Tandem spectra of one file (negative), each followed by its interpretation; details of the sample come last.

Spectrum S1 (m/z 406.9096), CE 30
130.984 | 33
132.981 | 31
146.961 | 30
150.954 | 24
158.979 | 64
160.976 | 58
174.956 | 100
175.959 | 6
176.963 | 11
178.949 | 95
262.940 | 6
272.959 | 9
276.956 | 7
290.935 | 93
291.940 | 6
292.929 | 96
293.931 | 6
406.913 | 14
Reads as inorganic or metal-containing ion. (p = 0.65). Eluted at 0.7 min.

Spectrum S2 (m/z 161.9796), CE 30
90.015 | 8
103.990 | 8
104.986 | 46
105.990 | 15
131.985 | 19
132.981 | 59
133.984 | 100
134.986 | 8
Reads as inorganic or metal-containing ion. (p = 0.80). Eluted at 0.7 min.

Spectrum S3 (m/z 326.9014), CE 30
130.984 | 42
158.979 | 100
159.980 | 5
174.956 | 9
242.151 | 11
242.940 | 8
Reads as inorganic or metal-containing ion. (p = 0.80). Eluted at 0.7 min.

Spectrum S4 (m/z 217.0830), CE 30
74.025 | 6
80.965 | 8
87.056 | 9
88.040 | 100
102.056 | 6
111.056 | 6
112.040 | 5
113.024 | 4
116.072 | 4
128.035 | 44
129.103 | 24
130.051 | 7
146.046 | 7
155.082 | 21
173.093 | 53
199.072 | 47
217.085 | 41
[M-H]- of C8H14N2O5; probably Alanine glutamate, CC(N)C(=O)NC(CCC(=O)O)C(=O)O or a near isomer. Class: Carboxylic acids and derivatives. (p = 0.74). Eluted at 0.8 min.
Peak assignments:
74.025 C2H4NO2-
87.056 C3H7N2O-
88.040 C3H6NO2-
102.056 C4H8NO2-
111.056 C5H7N2O-
112.040 C5H6NO2-
113.024 C5H5O3-
116.072 C5H10NO2-
128.035 C5H6NO3-
129.103 C6H13N2O-
130.051 C5H8NO3-
146.046 C5H8NO4-
155.082 C7H11N2O2-
173.093 C7H13N2O3-
199.072 C8H11N2O4-
217.085 C8H13N2O5- (precursor)
Structure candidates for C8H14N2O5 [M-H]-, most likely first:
Alanine glutamate, CC(N)C(=O)NC(CCC(=O)O)C(=O)O: 74%
other: 26%

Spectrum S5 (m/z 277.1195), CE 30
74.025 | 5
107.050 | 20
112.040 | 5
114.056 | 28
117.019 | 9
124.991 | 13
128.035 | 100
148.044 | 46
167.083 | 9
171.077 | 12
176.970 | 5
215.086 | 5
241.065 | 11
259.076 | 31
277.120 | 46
No confident formula. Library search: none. The spectrum may be mixed. Eluted at 0.9 min.

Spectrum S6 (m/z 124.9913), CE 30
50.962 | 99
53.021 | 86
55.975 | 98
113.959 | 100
Reads as inorganic or metal-containing ion. (p = 0.65). Eluted at 1.0 min.

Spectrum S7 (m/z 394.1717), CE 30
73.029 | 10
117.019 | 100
Tentative formulas, best first: C16H28NO10-, score 0.87. Assuming C16H28NO10-: fragments: 117.019 C4H5O4-, 73.029 C3H5O2-. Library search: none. Eluted at 1.0 min.

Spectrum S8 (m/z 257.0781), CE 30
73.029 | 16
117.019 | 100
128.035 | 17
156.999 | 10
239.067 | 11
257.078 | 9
[M-H]- of C10H14N2O6; a weak lead is PyroGlu-Glu, O=C(O)CCC(NC(=O)C1CCC(=O)N1)C(=O)O or something close to it. Class: Carboxylic acids and derivatives. (p = 0.51) The spectrum may be mixed. Eluted at 1.4 min.
Peak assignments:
73.029 C3H5O2-
117.019 C4H5O4-
128.035 C5H6NO3-
239.067 C10H11N2O5-
257.078 C10H13N2O6- (precursor)
Structure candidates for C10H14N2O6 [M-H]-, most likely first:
PyroGlu-Glu, O=C(O)CCC(NC(=O)C1CCC(=O)N1)C(=O)O: 39%
O=C(O)CCC1N=C(O)C(CCC(=O)O)N=C1O: 11%
other: 50%

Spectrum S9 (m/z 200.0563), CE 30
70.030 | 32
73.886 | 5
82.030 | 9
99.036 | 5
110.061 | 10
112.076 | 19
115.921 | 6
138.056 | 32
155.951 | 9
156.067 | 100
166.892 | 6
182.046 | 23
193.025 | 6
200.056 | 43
[M-H]- of C8H11NO5; best candidate, uncertain: 2-(prop-2-enoylamino)pentanedioic acid, C=CC(=O)NC(CCC(=O)O)C(=O)O. Class: Carboxylic acids and derivatives. (p = 0.53). Eluted at 1.5 min.
Peak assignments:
70.030 C3H4NO-
82.030 C4H4NO-
110.061 C6H8NO-
112.076 C6H10NO-
138.056 C7H8NO2-
156.067 C7H10NO3-
182.046 C8H8NO4-
200.056 C8H10NO5- (precursor)
Structure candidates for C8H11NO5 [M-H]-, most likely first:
2-(prop-2-enoylamino)pentanedioic acid, C=CC(=O)NC(CCC(=O)O)C(=O)O: 53%
O=CC=CNC(CCC(=O)O)C(=O)O (in silico): 3%
other: 44%

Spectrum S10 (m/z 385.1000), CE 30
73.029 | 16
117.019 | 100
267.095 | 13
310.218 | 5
Tentative formulas, best first: C14H17N4O9-, score 0.54. The first would be C14H18N4O9 as [M-H]-. Assuming C14H17N4O9-: peaks explained: 117.019 C4H5O4-, 73.029 C3H5O2-. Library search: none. Eluted at 1.5 min.

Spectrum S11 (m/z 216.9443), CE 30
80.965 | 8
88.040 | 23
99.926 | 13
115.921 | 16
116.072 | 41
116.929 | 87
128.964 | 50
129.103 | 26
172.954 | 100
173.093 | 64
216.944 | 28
Reads as inorganic or metal-containing ion. (p = 0.80). Eluted at 1.5 min.

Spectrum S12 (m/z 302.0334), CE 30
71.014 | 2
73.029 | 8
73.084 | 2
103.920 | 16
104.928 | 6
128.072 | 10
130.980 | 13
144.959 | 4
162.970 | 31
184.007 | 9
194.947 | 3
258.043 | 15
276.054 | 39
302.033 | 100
Mass differences fit CO2 to 258.043. No confident formula. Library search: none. Eluted at 1.5 min.

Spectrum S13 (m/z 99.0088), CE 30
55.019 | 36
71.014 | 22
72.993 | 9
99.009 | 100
C4H3O3-; most likely C4H4O3 as [M-H]-. No structure assigned. (p = 0.89). Eluted at 1.6 min.
Peak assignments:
55.019 C3H3O-
71.014 C3H3O2-
72.993 C2HO3-
99.009 C4H3O3- (precursor)
Structure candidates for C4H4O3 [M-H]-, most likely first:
Succinic anhydride, O=C1CCC(=O)O1: 37%
2-hydroxybut-3-ynoic acid, C#CC(O)C(=O)O: 12%
other: 51%

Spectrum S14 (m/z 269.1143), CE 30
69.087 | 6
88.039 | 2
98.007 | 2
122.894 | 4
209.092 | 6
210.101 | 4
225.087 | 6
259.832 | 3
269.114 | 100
Composition C12H17N2O5-; not identified further. This scan alone may not settle the call. (p = 0.96). Eluted at 4.1 min.
Peak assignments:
88.039 C3H6NO2-
209.092 C10H13N2O3-
210.101 C10H14N2O3-•
225.087 C10H13N2O4-
269.114 C12H17N2O5- (precursor)

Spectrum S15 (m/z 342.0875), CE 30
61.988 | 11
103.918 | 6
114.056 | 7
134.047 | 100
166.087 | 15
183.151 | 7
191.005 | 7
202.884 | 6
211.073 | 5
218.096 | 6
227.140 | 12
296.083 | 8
Tentative composition C12H16N5O5S-. (p = 0.82). Eluted at 4.5 min.
Peak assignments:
114.056 C5H8NO2-
134.047 C5H4N5-
166.087 C9H12NO2-
211.073 C9H11N2O4-

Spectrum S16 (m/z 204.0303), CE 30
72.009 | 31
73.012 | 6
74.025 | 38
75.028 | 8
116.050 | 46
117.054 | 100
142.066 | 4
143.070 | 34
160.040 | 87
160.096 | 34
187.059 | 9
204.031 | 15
C10H6NO4-; most likely C10H7NO4 as [M-H]-. No structure assigned. The spectrum may be mixed. Eluted at 4.5 min.

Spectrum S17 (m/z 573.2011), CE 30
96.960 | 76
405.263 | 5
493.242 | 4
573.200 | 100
Tentative formulas, best first: C26H37O12S-, score 0.14. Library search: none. Eluted at 5.3 min.

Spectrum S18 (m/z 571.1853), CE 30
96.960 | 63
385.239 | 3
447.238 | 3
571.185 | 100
Tentative formulas, best first: C26H35O12S-, score 0.33. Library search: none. Eluted at 5.4 min.

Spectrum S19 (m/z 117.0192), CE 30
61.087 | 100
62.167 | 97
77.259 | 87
Tentative composition C4H5O4-. May be an in-source fragment. Some main peaks are unassigned, so the spectrum may be mixed. Eluted at 5.4 min.

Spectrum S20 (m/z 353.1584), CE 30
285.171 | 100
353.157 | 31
Tentative composition C16H26NaO7-. Another ion of the same compound would help confirm this. (p = 0.87). Eluted at 6.0 min.
Peak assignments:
285.171 C15H25O5-
353.157 C16H26NaO7- (precursor)

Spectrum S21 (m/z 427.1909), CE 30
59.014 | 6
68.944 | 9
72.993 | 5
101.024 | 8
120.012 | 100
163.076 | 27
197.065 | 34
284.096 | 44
Tentative formulas, best first: C20H31N2O6S-, score 0.87. The first would be C20H32N2O6S as [M-H]-. Assuming C20H31N2O6S-: peaks explained: 284.096 C13H18NO4S-, 197.065 C10H13O2S-, 163.076 C10H11O2-, 120.012 C3H6NO2S-, 101.024 C4H5O3-, 72.993 C2HO3-, 59.014 C2H3O2-. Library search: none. Eluted at 6.0 min.

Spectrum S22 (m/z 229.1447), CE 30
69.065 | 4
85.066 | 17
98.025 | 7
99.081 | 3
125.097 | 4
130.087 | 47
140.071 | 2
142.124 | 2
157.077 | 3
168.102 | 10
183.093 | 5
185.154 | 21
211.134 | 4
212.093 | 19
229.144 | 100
Composition C12H21O4-; not identified further. Eluted at 6.4 min.

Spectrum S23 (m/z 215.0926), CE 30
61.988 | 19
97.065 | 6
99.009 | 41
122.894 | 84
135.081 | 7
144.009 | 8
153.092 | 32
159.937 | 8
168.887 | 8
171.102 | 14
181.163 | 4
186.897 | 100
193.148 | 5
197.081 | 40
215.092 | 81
Tentative composition C10H15O5-. The spectrum may be mixed. Eluted at 6.6 min.

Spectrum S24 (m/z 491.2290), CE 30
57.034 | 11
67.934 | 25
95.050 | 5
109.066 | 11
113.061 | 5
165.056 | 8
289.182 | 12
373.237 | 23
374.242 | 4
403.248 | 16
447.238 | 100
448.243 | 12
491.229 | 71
C26H35O9-; most likely C26H36O9 as [M-H]-. No structure assigned. (p = 0.87). Eluted at 6.9 min.
Peak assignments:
57.034 C3H5O-
95.050 C6H7O-
109.066 C7H9O-
113.061 C6H9O2-
165.056 C9H9O3-
373.237 C23H33O4-
403.248 C24H35O5-
447.238 C25H35O7-
491.229 C26H35O9- (precursor)

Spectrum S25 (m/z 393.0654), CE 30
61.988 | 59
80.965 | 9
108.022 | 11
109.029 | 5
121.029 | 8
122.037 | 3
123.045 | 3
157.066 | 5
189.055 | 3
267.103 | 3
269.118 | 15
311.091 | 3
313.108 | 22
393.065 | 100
Mass differences fit SO3 to 313.108. No confident formula. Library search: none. Eluted at 7.3 min.

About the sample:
Acquired on: Thermo Scientific Q Exactive Plus
